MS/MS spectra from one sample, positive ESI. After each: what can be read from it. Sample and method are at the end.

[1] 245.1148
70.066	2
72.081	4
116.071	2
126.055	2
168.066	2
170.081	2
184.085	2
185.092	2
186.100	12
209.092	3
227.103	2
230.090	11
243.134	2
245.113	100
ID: Likely palythine, COC1C(=N)CC(O)(CO)CC1=NCC(=O)O (C10H16N2O5, [M+H]+). Retention 1.1 min.
Ranked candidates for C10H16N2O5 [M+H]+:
- palythine, COC1C(=N)CC(O)(CO)CC1=NCC(=O)O, p=80%
- none of these, p=20%
Peak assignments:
- 70.066 = C4H8N+
- 72.081 = C4H10N+
- 116.071 = C5H10NO2+
- 126.055 = C6H8NO2+
- 168.066 = C8H10NO3+ (C2H7NO2 lost)
- 170.081 = C8H12NO3+ (C2H5NO2 lost)
- 184.085 = C8H12N2O3+•
- 185.092 = C8H13N2O3+ (piece *N=C1CC(O)(CO)CC(=N)C1OC)
- 209.092 = C10H13N2O3+ (2 H2O lost)
- 227.103 = C10H15N2O4+ (H2O lost)
- 230.090 = C9H14N2O5+•
- 245.113 = C10H17N2O5+ precursor

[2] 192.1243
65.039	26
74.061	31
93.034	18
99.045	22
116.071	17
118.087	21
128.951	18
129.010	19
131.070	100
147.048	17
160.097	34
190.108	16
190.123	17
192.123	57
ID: C8H18NO4+; most likely C8H17NO4 as [M+H]+. No structure assigned. Retention 1.1 min.
Peak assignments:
- 65.039 = C5H5+
- 74.061 = C3H8NO+
- 93.034 = C6H5O+ (C2H13NO3 lost)
- 99.045 = C5H7O2+ (C3H11NO2 lost)
- 116.071 = C5H10NO2+ (C3H8O2 lost)
- 118.087 = C5H12NO2+ (C3H6O2 lost)
- 131.070 = C6H11O3+ (C2H7NO lost)
- 160.097 = C7H14NO3+ (CH4O lost)
- 192.123 = C8H18NO4+ precursor

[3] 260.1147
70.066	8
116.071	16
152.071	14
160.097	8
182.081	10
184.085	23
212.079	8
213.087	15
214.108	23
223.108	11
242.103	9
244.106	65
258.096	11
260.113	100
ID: Best ion formula, uncertain: C11H18NO6+. Retention 1.1 min.

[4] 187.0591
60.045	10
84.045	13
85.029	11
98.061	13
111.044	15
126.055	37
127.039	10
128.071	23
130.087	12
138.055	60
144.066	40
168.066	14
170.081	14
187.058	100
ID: By mass alone: 111.044 C6H7O2+, 85.029 C4H5O2+, 84.045 C4H6NO+. Commonly read as 84.045 (glutamate or glutamine fragment), though other structures fit. Retention 1.1 min.

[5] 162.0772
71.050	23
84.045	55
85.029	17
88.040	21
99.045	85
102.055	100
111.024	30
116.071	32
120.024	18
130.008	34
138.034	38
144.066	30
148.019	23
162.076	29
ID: C6H12NO4+; most likely C6H11NO4 as [M+H]+. No structure assigned. Retention 1.1 min.
Peak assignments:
- 71.050 = C4H7O+ (C2H5NO3 lost)
- 84.045 = C4H6NO+ (C2H6O3 lost)
- 85.029 = C4H5O2+ (C2H7NO2 lost)
- 88.040 = C3H6NO2+ (C3H6O2 lost)
- 99.045 = C5H7O2+ (CH5NO2 lost)
- 102.055 = C4H8NO2+ (C2H4O2 lost)
- 116.071 = C5H10NO2+ (CH2O2 lost)
- 144.066 = C6H10NO3+ (H2O lost)
- 162.076 = C6H12NO4+ precursor

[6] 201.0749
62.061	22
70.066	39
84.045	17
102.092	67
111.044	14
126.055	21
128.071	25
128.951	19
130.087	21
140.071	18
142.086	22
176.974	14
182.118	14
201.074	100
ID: By mass alone: 111.044 C6H7O2+, 84.045 C4H6NO+, 70.066 C4H8N+, 62.061 C2H8NO+. Commonly read as 84.045 (glutamate or glutamine fragment), 70.066 (proline immonium), though other structures fit. Retention 1.1 min.

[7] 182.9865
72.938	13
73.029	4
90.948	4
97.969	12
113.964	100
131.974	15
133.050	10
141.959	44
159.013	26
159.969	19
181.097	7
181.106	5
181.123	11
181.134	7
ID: Reads as inorganic or metal-containing ion. Retention 1.1 min.

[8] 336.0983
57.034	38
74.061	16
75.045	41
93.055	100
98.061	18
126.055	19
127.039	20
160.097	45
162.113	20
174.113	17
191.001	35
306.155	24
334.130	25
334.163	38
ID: By mass alone: 126.055 C6H8NO2+, 98.061 C5H8NO+, 93.055 C3H9O3+, 75.045 C3H7O2+, 74.061 C3H8NO+, 57.034 C3H5O+. Retention 1.1 min.

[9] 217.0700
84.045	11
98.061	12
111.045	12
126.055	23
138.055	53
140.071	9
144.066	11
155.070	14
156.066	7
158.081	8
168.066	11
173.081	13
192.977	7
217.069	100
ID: Best ion formula, uncertain: C7H14NaO6+. The call may need more than this one scan. Retention 1.1 min.

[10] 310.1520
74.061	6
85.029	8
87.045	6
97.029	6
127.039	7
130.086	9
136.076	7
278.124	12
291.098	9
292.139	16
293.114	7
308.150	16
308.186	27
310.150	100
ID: C12H24NO8+; most likely C12H23NO8 as [M+H]+. No structure assigned. This scan alone may not settle the call. Retention 1.1 min.
Peak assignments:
- 74.061 = C3H8NO+
- 85.029 = C4H5O2+
- 87.045 = C4H7O2+
- 97.029 = C5H5O2+
- 127.039 = C6H7O3+
- 130.086 = C6H12NO2+
- 136.076 = C8H10NO+
- 278.124 = C11H20NO7+ (CH4O lost)
- 292.139 = C12H22NO7+ (H2O lost)
- 310.150 = C12H24NO8+ precursor

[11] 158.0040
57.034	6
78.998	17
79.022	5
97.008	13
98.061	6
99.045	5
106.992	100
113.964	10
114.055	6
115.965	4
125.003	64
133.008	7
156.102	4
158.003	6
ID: Unassigned. Retention 1.1 min.

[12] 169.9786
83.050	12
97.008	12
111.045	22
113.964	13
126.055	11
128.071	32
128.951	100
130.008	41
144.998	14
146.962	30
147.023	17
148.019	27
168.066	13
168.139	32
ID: Reads as iron adduct ion (FeC4H6N2O2+). This scan alone may not settle the call. Retention 1.1 min.

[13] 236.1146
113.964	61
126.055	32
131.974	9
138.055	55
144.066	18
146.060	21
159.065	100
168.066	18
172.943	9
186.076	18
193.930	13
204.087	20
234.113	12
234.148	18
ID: Best ion formula, uncertain: C9H18NO6+. Retention 1.1 min.
Peak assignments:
- 126.055 = C6H8NO2+
- 138.055 = C7H8NO2+ (C2H10O4 lost)
- 144.066 = C6H10NO3+ (C3H8O3 lost)
- 146.060 = C9H8NO+ (H10O5 lost)
- 159.065 = C7H11O4+ (C2H7NO2 lost)
- 168.066 = C8H10NO3+ (CH8O3 lost)
- 186.076 = C8H12NO4+ (CH6O2 lost)
- 204.087 = C8H14NO5+ (CH4O lost)

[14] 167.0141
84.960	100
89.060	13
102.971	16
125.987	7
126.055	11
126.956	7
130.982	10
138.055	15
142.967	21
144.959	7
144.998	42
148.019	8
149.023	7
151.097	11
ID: Reads as inorganic or metal-containing ion. Retention 1.1 min.

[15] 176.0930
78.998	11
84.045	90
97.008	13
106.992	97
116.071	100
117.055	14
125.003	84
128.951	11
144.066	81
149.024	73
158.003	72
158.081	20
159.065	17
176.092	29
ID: C7H14NO4+; most likely C7H13NO4 as [M+H]+. No structure assigned. Retention 1.1 min.

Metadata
Listed for the study as a whole: Synechococcus, environmental samples
Instrument: Q Exactive HF-X
Preparation in this study: Solid-phase extracted (PPL) marine DOM samples; LC-MS/MS on Q Exactive HF-X, positive ionisation, MS2 acquisition.
Method: positive mode, MS2, Q Exactive HF-X
Data set: DOM Interlab-LCMS 2021 - lab 18
